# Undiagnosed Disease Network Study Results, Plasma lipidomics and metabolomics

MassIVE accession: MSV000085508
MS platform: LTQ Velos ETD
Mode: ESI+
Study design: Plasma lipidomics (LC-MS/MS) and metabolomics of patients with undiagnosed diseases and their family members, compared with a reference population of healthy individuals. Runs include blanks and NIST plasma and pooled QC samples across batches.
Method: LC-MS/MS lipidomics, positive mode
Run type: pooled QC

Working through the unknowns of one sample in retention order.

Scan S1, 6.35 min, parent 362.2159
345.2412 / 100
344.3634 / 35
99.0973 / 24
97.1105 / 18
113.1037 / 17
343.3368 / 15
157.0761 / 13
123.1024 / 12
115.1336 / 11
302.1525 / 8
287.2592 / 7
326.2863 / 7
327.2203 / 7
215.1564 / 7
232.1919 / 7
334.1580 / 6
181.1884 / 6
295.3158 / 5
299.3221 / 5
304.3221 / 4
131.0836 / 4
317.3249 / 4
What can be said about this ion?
Composition C17H32NO7+; not identified further. This scan alone may not settle the call.

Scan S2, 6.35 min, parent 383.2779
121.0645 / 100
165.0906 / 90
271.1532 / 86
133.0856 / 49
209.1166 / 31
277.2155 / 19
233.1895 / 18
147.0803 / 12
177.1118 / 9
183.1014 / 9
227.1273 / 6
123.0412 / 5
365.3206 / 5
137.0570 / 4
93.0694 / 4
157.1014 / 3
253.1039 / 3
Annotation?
Likely Triton X-45(n=4), CC(C)(C)CC(C)(C)c1ccc(OCCOCCOCCOCCO)cc1 (C22H38O5, [M+H]+). Estimated probability 0.74.
Peaks:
  121.0645 C8H9O+
  147.0803 C10H11O+
  165.0906 C10H13O2+
  183.1014 C10H15O3+
  209.1166 C12H17O3+
  227.1273 C12H19O4+
  233.1895 C16H25O+ (*CCOc1ccc(C(C)(C)CC(C)(C)C)cc1)
  271.1532 C14H23O5+ (*c1ccc(OCCOCCOCCOCCO)cc1)
  277.2155 C18H29O2+ (*CCOCCOc1ccc(C(C)(C)CC(C)(C)C)cc1)
Structure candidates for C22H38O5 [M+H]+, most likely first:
  Triton X-45(n=4), CC(C)(C)CC(C)(C)c1ccc(OCCOCCOCCOCCO)cc1 0.74
  not listed 0.26

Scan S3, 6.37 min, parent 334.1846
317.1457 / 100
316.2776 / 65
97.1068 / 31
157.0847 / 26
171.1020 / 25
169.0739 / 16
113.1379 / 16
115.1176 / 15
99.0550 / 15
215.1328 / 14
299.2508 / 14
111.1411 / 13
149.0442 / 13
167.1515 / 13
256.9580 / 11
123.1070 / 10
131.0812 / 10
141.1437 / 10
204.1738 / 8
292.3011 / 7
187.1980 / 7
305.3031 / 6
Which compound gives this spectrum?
Composition C15H28NO7+; not identified further. This scan alone may not settle the call.

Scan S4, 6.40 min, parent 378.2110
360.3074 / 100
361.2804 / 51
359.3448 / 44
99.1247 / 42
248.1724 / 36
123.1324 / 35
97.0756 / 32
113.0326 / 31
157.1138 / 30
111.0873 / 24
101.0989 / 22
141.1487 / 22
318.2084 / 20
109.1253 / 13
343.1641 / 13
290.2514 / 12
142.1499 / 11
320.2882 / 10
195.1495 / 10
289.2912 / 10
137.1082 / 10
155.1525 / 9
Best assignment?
Fragments with one fitting formula: 97.0756 C5H9N2+.

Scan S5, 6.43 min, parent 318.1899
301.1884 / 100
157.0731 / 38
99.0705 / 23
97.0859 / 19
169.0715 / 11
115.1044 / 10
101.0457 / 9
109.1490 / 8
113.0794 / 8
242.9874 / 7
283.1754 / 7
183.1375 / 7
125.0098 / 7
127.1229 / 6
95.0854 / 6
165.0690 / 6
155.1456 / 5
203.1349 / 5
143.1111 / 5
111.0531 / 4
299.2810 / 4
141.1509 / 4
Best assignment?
Tentative composition C15H28NO6+. Estimated probability 0.52.
Peaks:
  95.0854 C7H11+
  165.0690 C13H9+
  183.1375 C11H19O2+

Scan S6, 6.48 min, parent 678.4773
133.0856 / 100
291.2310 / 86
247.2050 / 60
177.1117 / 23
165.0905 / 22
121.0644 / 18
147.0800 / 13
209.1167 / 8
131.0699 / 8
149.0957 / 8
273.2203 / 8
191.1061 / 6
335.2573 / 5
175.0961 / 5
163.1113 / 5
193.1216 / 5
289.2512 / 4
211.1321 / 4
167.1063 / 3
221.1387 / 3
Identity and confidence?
[M+NH4]+ of C35H64O11; a weak lead is CCCCCCCCCc1ccc(OCCOCCOCCOCCOCCOCCOCCOCCOCCOCCO)cc1 or something close to it. Class: Phenol ethers. Estimated probability 0.53.
Peaks:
  121.0644 C8H9O+
  131.0699 C6H11O3+
  133.0856 C6H13O3+
  147.0800 C10H11O+
  149.0957 C10H13O+
  163.1113 C11H15O+
  165.0905 C10H13O2+
  175.0961 C8H15O4+
  177.1117 C8H17O4+
  191.1061 C12H15O2+
  193.1216 C12H17O2+
  209.1167 C12H17O3+
  247.2050 C17H27O+
  273.2203 C19H29O+
  291.2310 C19H31O2+
  335.2573 C21H35O3+
Structure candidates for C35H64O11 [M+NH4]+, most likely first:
  CCCCCCCCCc1ccc(OCCOCCOCCOCCOCCOCCOCCOCCOCCOCCO)cc1 0.34
  CC(C)CC(C)CC(C)c1ccc(OCCOCCOCCOCCOCCOCCOCCOCCOCCOCCO)cc1 0.06
  CCC(C)CCC(CC)c1ccc(OCCOCCOCCOCCOCCOCCOCCOCCOCCOCCO)cc1 0.06
  CCCCCCC(C)(C)c1ccc(OCCOCCOCCOCCOCCOCCOCCOCCOCCOCCO)cc1 0.04
  CC(C)CCCCCCc1ccc(OCCOCCOCCOCCOCCOCCOCCOCCOCCOCCO)cc1 0.03
  not listed 0.47

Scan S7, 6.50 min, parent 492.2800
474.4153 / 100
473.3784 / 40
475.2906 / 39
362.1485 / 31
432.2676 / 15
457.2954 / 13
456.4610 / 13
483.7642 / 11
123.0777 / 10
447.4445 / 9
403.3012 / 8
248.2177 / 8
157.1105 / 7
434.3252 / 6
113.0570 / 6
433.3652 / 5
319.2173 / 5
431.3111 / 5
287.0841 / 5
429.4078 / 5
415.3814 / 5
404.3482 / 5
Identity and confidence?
Tentative composition C23H42NO10+. This scan alone may not settle the call. Much of the strong signal is not assigned to this ion.

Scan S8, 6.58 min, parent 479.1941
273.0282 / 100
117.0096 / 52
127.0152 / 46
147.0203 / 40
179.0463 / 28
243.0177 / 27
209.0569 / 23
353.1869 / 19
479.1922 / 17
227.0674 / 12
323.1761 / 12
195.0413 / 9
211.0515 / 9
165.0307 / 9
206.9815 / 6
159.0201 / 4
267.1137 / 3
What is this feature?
C21H37O8P2+; most likely C21H36O8P2 as [M+H]+. No structure assigned. Estimated probability 0.81.
Peaks:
  127.0152 C2H8O4P+
  147.0203 C5H8O3P+
  159.0201 C6H8O3P+
  165.0307 C5H10O4P+
  179.0463 C6H12O4P+
  195.0413 C6H12O5P+
  206.9815 C2H9O7P2+
  209.0569 C7H14O5P+
  211.0515 C10H12O3P+
  243.0177 C6H13O6P2+
  273.0282 C7H15O7P2+
  323.1761 C18H28O3P+
  353.1869 C19H30O4P+
  479.1922 precursor
Structure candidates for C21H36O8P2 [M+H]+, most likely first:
  COP(=O)(OC)OCC1(CO)COP(Oc2ccc(C(C)(C)C)cc2C(C)(C)C)OC1 (in silico) 0.13
  not listed 0.87

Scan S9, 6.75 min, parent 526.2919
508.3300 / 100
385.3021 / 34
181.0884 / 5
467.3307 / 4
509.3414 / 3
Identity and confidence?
Composition C27H45NO7P+; not identified further. This scan alone may not settle the call.

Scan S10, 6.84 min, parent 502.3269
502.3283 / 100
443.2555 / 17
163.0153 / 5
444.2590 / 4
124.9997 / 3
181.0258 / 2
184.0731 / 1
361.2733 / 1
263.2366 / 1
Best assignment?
Tentative composition C26H49NO6P+. Estimated probability 0.88.
Peaks:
  124.9997 C2H6O4P+
  163.0153 C5H8O4P+
  181.0258 C5H10O5P+
  184.0731 C5H15NO4P+
  263.2366 C18H31O+
  361.2733 C23H37O3+
  443.2555 C23H40O6P+ (loss of C3H9N)
  502.3283 precursor

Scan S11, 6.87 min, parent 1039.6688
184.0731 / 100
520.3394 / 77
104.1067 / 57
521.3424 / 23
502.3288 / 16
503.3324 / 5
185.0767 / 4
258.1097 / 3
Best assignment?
Tentative composition C52H101N2O14P2+. Estimated probability 0.84.
Peaks:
  104.1067 C5H14NO+
  184.0731 C5H15NO4P+

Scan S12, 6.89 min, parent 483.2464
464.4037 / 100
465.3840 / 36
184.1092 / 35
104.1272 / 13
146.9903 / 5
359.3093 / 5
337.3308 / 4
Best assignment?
Tentative composition C23H41NaO7P+. Another ion of the same compound would help confirm this. Much of the strong signal is not assigned to this ion.

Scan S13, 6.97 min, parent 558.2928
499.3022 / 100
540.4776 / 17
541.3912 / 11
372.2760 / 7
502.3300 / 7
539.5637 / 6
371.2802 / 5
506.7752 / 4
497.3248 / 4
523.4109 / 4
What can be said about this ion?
Tentative composition C26H50KNO7P+. Another ion of the same compound would help confirm this.

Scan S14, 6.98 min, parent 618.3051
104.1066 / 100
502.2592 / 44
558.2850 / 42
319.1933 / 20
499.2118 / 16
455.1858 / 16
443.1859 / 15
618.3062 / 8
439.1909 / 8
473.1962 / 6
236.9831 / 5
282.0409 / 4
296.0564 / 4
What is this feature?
Mass differences fit C2H4O2 to 558.2850. Fragments with one fitting formula: 104.1066 C5H14NO+. Commonly read as 104.1066 (choline), though other structures fit.

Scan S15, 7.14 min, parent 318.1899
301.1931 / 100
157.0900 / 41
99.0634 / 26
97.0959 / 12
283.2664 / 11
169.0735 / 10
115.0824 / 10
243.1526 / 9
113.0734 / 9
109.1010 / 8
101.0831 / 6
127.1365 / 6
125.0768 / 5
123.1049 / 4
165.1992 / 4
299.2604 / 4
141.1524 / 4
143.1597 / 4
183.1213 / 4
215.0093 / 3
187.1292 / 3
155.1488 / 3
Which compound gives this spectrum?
Composition C15H28NO6+; not identified further. This scan alone may not settle the call. Much of the strong signal is not assigned to this ion.

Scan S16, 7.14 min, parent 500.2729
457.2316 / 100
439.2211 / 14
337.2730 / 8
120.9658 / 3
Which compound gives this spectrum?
A weak lead: LPE 18:2, C23H44NO7P, [M+Na]+. Estimated probability 0.53.
Peaks:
  337.2730 C21H37O3+
  439.2211 C21H37NaO6P+ (loss of C2H7NO)
  457.2316 C21H39NaO7P+ (loss of C2H5N)

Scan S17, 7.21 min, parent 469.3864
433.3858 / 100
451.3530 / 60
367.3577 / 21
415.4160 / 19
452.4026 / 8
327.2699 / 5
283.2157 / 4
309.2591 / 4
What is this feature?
Tentative composition C28H53O5+. This scan alone may not settle the call.

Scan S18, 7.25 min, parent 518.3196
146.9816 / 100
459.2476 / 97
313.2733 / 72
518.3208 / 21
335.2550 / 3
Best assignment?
A weak lead: LPC 16:0, C24H50NO7P, [M+Na]+. Estimated probability 0.64.
Peaks:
  146.9816 C2H5NaO4P+
  313.2733 C19H37O3+
  459.2476 C21H41NaO7P+ (loss of C3H9N)
  518.3208 precursor

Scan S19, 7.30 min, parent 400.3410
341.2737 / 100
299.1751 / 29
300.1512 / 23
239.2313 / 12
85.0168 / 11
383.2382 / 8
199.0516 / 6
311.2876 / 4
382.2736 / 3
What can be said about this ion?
Composition C23H46NO4+; not identified further. Much of the strong signal is not assigned to this ion.

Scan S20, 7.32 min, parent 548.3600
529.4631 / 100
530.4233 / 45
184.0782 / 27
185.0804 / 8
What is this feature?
Composition C28H53NO7P+; not identified further. What was isolated is the M+2 isotope of that ion.

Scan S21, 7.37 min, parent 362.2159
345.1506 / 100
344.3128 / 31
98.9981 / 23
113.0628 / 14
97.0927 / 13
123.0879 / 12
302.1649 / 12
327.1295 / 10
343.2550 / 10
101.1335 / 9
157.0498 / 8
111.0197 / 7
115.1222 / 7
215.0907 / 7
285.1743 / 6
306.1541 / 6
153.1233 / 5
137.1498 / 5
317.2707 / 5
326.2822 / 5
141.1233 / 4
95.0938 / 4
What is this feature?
Composition C17H32NO7+; not identified further. This scan alone may not settle the call. Much of the strong signal is not assigned to this ion.

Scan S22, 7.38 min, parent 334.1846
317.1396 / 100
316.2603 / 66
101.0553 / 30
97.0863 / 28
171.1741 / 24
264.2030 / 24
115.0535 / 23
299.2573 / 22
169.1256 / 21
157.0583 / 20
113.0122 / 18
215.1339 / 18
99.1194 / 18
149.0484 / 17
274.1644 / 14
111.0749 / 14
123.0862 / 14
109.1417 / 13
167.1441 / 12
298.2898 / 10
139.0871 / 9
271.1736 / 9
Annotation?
Composition C15H28NO7+; not identified further. This scan alone may not settle the call.
